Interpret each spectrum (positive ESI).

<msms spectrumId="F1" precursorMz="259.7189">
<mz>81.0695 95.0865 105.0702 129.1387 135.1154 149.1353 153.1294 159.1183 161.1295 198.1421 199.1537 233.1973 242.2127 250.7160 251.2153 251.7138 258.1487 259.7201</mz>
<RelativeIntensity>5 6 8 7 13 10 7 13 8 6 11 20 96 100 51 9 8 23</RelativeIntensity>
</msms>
No confident match or formula. Observed at 3.0 min.

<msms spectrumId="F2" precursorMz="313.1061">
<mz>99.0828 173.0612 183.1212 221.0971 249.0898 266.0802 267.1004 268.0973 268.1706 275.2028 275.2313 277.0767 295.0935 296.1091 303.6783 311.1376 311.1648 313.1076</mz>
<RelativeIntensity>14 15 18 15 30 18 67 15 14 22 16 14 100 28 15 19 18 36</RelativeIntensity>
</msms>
Best ion formula, uncertain: C18H17O5+. Observed at 3.0 min.

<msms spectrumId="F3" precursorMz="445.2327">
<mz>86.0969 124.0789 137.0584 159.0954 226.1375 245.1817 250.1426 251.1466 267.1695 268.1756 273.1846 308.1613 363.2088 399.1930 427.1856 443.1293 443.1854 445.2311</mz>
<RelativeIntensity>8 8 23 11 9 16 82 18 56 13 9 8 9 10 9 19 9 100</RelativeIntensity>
<annotation>"C5H12N+" "" "" "" "" "" "C14H20NO3+" "" "C14H23N2O3+" "" "C18H25O2+" "" "" "C22H27N2O5+ loss of C2H6O" "" "" "" "C24H33N2O6+ precursor"</annotation>
</msms>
Ion C24H33N2O6+, likely [M+H]+ of C24H32N2O6; structure open. Observed at 3.0 min.
Chance of each structure for C24H32N2O6 [M+H]+: JBIR-94, COc1cc(CCC(=O)NCCCCNC(=O)CCc2ccc(O)c(OC)c2)ccc1O: 0.38; other: 0.62

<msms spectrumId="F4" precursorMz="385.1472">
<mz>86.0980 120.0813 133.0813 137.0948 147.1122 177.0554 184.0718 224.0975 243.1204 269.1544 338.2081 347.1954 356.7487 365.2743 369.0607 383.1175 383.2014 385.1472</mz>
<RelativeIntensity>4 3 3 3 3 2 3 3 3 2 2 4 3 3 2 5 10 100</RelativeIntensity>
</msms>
Small ions: 147.1122 C6H15N2O2+, 120.0813 C8H10N+. Observed at 3.1 min.

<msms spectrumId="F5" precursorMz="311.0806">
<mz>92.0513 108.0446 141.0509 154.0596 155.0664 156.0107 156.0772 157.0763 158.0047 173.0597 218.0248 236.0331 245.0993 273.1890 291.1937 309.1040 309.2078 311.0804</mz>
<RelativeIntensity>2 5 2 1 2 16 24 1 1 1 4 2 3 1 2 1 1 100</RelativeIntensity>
<annotation>"" "C6H6NO+" "" "" "" "C6H6NO2S+ (piece *S(=O)(=O)c1ccc(N)cc1)" "C6H10N3O2+ (piece *Nc1cc(OC)nc(OC)n1)" "C10H9N2+" "" "" "C9H6N4OS+•" "" "" "" "" "" "" "C12H15N4O4S+ precursor"</annotation>
</msms>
[M+H]+ of C12H14N4O4S, probably Sulfadimethoxine, COc1cc(NS(=O)(=O)c2ccc(N)cc2)nc(OC)n1. Likely class: Benzene and substituted derivatives. Observed at 3.2 min.
Chance of each structure for C12H14N4O4S [M+H]+: Sulfadimethoxine, COc1cc(NS(=O)(=O)c2ccc(N)cc2)nc(OC)n1: 0.76; sulphamoprine, COc1cc(OC)nc(NS(=O)(=O)c2ccc(N)cc2)n1: 0.09; Sulfadoxine, COc1ncnc(NS(=O)(=O)c2ccc(N)cc2)c1OC: 0.05; other: 0.10

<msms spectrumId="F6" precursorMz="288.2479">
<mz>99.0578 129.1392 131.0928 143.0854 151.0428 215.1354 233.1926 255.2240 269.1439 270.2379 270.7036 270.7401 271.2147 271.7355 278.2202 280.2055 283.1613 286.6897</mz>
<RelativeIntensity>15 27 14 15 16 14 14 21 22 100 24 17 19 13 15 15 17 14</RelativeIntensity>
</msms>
Mass differences fit H2O to 270.2379. Small ions: 129.1392 C7H17N2+. Observed at 3.3 min.

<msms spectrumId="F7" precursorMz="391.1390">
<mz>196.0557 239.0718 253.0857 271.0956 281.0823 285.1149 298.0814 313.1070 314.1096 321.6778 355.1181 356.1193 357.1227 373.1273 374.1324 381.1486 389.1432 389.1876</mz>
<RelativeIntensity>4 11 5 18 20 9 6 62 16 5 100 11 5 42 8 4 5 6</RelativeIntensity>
<annotation>"" "" "C16H13O3+" "C16H15O4+" "" "" "" "C18H17O5+ loss of C2H6O3" "" "" "C20H19O6+ loss of 2 H2O" "" "" "C20H21O7+ loss of H2O" "" "" "" ""</annotation>
</msms>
Best ion formula, uncertain: C20H23O8+. This scan alone may not settle the call. Observed at 3.3 min.

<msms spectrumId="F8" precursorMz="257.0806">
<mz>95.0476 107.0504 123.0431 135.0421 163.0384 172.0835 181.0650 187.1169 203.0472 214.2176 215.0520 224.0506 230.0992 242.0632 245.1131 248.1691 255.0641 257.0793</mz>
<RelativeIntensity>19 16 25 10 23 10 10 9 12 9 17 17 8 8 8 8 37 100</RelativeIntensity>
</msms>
Ion C15H13O4+, likely [M+H]+ of C15H12O4; structure open. Observed at 3.3 min.

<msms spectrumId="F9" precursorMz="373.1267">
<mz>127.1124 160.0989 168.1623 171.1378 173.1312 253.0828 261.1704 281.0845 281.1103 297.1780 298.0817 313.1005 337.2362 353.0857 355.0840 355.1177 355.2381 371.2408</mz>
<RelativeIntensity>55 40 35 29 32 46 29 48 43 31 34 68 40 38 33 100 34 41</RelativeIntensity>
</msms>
Small ions: 171.1378 C10H19O2+. Observed at 3.3 min.

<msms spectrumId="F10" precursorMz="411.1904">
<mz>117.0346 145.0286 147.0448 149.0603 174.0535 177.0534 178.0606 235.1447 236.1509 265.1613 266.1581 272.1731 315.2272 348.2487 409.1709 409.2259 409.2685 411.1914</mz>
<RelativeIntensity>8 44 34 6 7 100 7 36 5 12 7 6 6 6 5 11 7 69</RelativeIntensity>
<annotation>"" "C9H5O2+" "C9H7O2+" "C9H9O2+" "" "C10H9O3+" "" "C13H19N2O2+" "" "" "" "" "" "" "" "" "" "C23H27N2O5+ precursor"</annotation>
</msms>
Ion C23H27N2O5+, likely [M+H]+ of C23H26N2O5; structure open. Observed at 3.3 min.
Chance of each structure for C23H26N2O5 [M+H]+: COc1cc(C=CC(=O)NCCCCNC(=O)C=Cc2ccc(O)cc2)ccc1O: 0.38; COc1cc(C=CC(=O)OCC(=O)Nc2ccc(N3CCCCC3)cc2)ccc1O: 0.10; Coumaroyl feruloylputrescine, COc1cc(C=CC(=O)N(CCCCN)C(=O)C=Cc2ccc(O)cc2)ccc1O: 0.04; other: 0.48

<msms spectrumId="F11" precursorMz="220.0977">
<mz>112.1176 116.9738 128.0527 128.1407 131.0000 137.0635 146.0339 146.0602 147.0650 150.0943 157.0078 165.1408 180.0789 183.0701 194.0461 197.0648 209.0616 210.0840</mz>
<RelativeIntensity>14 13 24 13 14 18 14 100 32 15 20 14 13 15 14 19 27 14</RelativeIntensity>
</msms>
The ion is C12H14NO3+. This scan alone may not settle the call. Some main peaks are unassigned, so the spectrum may be mixed. Observed at 3.3 min.

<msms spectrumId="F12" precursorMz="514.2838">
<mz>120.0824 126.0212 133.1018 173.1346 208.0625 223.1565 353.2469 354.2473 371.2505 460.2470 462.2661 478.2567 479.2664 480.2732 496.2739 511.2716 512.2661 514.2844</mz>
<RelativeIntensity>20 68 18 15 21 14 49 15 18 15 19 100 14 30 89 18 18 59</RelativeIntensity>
<annotation>"" "C2H8NO3S+" "C10H13+" "" "C7H14NO4S+" "C13H21NO2+•" "C24H33O2+" "" "" "C23H40O7S+•" "" "" "" "" "C26H42NO6S+ loss of H2O" "" "" "C26H44NO7S+ precursor"</annotation>
</msms>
The ion is C26H44NO7S+. Likely class: Steroids and steroid derivatives. Observed at 3.3 min.
Chance of each structure for C26H43NO7S [M+H]+: 7-oxo-taurodeoxycholate, CC(CCC(=O)NCCS(=O)(=O)O)C1CCC2C3C(=O)CC4CC(O)CCC4(C)C3CC(O)C12C: 0.21; other: 0.79

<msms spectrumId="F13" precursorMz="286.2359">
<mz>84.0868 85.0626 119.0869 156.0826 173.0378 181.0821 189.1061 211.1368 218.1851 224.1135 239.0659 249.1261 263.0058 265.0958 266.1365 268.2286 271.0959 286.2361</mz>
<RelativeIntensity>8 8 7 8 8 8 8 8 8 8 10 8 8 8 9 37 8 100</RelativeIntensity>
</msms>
Best ion formula, uncertain: C16H32NO3+. This scan alone may not settle the call. Observed at 3.3 min.

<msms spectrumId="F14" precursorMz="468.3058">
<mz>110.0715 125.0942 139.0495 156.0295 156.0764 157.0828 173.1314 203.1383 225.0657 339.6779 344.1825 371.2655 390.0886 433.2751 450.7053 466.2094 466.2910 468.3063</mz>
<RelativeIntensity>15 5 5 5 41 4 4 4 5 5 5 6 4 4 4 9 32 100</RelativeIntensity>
<annotation>"C5H8N3+" "" "C6H7N2O2+" "C6H6NO4+" "C6H10N3O2+" "" "C13H17+" "C9H19N2O3+" "C13H9N2O2+" "" "C15H26N3O6+" "" "" "" "" "" "" "C24H42N3O6+ precursor"</annotation>
</msms>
Ion C24H42N3O6+, likely [M+H]+ of C24H41N3O6; structure open. This scan alone may not settle the call. Observed at 3.3 min.

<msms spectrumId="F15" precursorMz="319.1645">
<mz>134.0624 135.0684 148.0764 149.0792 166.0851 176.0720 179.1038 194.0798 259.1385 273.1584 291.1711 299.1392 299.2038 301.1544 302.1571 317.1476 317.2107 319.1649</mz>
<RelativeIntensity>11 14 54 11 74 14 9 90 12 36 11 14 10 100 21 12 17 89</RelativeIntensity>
<annotation>"" "C8H9NO+•" "C9H10NO+" "" "C9H12NO2+" "" "" "" "" "C16H21N2O2+ loss of CH2O2" "C16H23N2O3+ loss of CO" "" "" "C17H21N2O3+ loss of H2O" "" "" "" "C17H23N2O4+ precursor"</annotation>
</msms>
Ion C17H23N2O4+, likely [M+H]+ of C17H22N2O4; structure open. This scan alone may not settle the call. Observed at 3.4 min.
Chance of each structure for C17H22N2O4 [M+H]+: CCc1c(Cc2[nH]c(C(=O)O)c(C)c2CC)[nH]c(C(=O)O)c1C: 0.10; other: 0.90

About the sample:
Mass spectrometer: maXis
Run type: pooled QC
Data set: CalTech murine model autism study
Repository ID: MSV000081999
